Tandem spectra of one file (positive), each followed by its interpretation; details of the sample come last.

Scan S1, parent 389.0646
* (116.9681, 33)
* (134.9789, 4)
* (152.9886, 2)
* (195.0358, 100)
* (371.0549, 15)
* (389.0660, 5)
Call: Possibly a dimer of the ion at 195.0358. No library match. No confident formula. Losses from the precursor: H2O to 371.0549. Retention time: 170 s.

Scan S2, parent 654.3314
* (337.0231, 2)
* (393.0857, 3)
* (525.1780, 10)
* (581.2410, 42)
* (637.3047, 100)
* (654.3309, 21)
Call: Tentatively CC(C)(C)c1ccc(OP2(=O)OCC3(CO2)COP(=O)(Oc2ccc(C(C)(C)C)cc2C(C)(C)C)OC3)c(C(C)(C)C)c1 (C33H50O8P2, [M+NH4]+). Retention time: 166 s.
Assigned peaks: 654.3309 = C33H54NO8P2+ (precursor); 637.3047 = C33H51O8P2+; 581.2410 = C29H43O8P2+; 525.1780 = C25H35O8P2+
Structure candidates for C33H50O8P2 [M+NH4]+, most likely first: CC(C)(C)c1ccc(OP2(=O)OCC3(CO2)COP(=O)(Oc2ccc(C(C)(C)C)cc2C(C)(C)C)OC3)c(C(C)(C)C)c1 0.63; other 0.37

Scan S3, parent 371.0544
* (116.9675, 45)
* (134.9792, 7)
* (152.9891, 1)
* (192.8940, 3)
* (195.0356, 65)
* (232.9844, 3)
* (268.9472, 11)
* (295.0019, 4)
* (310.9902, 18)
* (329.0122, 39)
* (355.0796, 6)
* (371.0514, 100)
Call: Likely metal adduct ion. Retention time: 190 s.

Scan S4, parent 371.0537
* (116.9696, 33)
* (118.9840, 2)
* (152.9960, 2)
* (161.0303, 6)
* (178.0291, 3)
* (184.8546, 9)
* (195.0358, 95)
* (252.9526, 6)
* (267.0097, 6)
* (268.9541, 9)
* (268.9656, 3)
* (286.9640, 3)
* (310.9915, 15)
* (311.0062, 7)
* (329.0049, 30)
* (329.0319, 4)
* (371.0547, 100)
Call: Likely metal adduct ion. Retention time: 142 s.

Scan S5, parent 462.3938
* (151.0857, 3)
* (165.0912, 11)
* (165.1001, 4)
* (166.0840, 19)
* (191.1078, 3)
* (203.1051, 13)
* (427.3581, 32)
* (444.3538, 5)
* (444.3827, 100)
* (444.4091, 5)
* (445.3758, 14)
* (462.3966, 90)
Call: The ion is C29H52NO3+. A better scan would help confirm this. Retention time: 246 s.
Assigned peaks: 462.3966 = C29H52NO3+ (precursor); 444.3827 = C29H50NO2+; 427.3581 = C29H47O2+; 165.0912 = C10H13O2+

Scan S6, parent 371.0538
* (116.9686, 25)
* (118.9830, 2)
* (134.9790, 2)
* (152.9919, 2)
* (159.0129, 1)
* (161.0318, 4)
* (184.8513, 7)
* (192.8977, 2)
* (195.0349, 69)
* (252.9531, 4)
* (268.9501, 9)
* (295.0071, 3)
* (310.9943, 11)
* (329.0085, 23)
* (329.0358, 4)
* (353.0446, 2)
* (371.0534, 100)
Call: Likely metal adduct ion. Retention time: 71 s.

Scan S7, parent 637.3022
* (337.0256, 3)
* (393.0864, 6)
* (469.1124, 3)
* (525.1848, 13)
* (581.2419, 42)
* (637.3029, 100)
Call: Best ion formula, uncertain: C33H51O8P2+. Another ion of the same compound would help confirm this. Retention time: 165 s.
Assigned peaks: 637.3029 = C33H51O8P2+ (precursor); 581.2419 = C29H43O8P2+; 393.0864 = C15H23O8P2+

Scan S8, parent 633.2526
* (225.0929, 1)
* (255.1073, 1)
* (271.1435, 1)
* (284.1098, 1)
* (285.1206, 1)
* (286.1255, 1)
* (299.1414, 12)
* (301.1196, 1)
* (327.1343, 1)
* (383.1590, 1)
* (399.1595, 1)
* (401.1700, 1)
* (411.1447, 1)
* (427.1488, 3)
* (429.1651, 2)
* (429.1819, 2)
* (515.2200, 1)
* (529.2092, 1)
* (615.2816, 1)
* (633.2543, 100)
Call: Best ion formula, uncertain: C33H37N4O9+. Retention time: 36 s.
Assigned peaks: 633.2543 = C33H37N4O9+ (precursor); 529.2092 = C29H29N4O6+; 515.2200 = C30H31N2O6+; 429.1819 = C26H25N2O4+; 429.1651 = C22H25N2O7+; 427.1488 = C22H23N2O7+; 401.1700 = C21H25N2O6+; 399.1595 = C26H23O4+; 383.1590 = C21H23N2O5+; 327.1343 = C18H19N2O4+; 301.1196 = C16H17N2O4+; 286.1255 = C8H20N3O8+; 284.1098 = C8H18N3O8+; 271.1435 = C16H19N2O2+; 255.1073 = C9H19O8+

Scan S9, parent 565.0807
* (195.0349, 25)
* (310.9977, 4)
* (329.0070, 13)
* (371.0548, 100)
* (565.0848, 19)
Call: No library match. Ranked ion formulas (unconfirmed): C16H27N2O16P2+ (95% of fragment height). Retention time: 179 s.

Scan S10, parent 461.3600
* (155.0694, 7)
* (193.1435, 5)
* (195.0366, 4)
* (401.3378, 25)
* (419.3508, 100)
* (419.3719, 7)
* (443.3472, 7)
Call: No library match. Ranked ion formulas (unconfirmed): C29H49O4+ (52% of fragment height); C27H50NaO4+ (79% of fragment height). Under C29H49O4+: peaks explained: 419.3508 C27H47O3+, 193.1435 C9H21O4+, 155.0694 C8H11O3+. Losses from the precursor: C2H2O to 419.3508. Retention time: 250 s.

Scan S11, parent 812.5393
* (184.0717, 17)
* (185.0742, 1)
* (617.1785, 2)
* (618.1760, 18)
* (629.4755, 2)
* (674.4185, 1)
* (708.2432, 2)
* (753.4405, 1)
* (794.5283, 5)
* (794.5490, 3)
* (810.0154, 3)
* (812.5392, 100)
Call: The ion is C44H79NO10P+. Retention time: 227 s.

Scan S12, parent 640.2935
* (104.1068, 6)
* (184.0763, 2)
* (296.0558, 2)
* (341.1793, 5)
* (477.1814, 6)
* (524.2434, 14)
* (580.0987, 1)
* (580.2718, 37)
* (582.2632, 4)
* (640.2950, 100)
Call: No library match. No confident formula. Losses from the precursor: C2H4O2 to 580.2718. By mass alone: 104.1068 C5H14NO+. Retention time: 64 s.

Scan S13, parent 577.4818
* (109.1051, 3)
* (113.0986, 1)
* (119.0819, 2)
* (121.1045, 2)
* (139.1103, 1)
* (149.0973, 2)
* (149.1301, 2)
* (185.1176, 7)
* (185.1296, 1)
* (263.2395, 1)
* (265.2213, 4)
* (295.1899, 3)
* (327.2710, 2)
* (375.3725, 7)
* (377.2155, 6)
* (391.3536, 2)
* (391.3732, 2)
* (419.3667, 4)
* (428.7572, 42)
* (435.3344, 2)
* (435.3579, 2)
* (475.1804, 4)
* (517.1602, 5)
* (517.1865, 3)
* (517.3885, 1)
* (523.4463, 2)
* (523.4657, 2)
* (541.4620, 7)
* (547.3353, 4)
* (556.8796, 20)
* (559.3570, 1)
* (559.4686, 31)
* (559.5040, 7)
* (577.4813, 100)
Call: Best ion formula, uncertain: C36H65O5+. Retention time: 136 s.

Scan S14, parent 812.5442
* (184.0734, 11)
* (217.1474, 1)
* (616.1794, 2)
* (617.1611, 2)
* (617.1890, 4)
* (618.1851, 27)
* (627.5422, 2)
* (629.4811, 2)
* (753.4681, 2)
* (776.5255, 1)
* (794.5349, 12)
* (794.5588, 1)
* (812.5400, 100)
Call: Best ion formula, uncertain: C44H79NO10P+. A better scan would help confirm this. Retention time: 199 s.

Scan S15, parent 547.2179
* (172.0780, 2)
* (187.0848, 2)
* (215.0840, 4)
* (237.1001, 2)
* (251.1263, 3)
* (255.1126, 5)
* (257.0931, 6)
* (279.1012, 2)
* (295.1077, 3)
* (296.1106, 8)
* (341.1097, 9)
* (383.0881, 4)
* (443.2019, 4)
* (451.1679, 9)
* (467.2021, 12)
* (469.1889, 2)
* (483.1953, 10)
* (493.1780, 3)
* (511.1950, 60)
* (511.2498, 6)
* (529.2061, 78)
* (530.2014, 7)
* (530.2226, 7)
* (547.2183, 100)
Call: Likely formula C29H30N4O7 ([M+H]+, ion C29H31N4O7+). A better scan would help confirm this. Retention time: 33 s.
Assigned peaks: 547.2183 = C29H31N4O7+ (precursor); 529.2061 = C29H29N4O6+; 511.1950 = C29H27N4O5+; 383.0881 = C19H15N2O7+; 341.1097 = C13H17N4O7+; 295.1077 = C17H15N2O3+; 257.0931 = C14H13N2O3+; 255.1126 = C15H15N2O2+

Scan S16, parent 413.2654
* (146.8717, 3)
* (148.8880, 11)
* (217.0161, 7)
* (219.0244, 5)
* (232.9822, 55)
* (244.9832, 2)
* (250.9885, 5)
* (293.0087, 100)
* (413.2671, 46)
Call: Best ion formula, uncertain: C24H38NaO4+. Some main peaks are unassigned, so the spectrum may be mixed. Retention time: 225 s.

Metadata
Source: Homo sapiens
This injection: method: QTOF positive mode; material: plasma
Title: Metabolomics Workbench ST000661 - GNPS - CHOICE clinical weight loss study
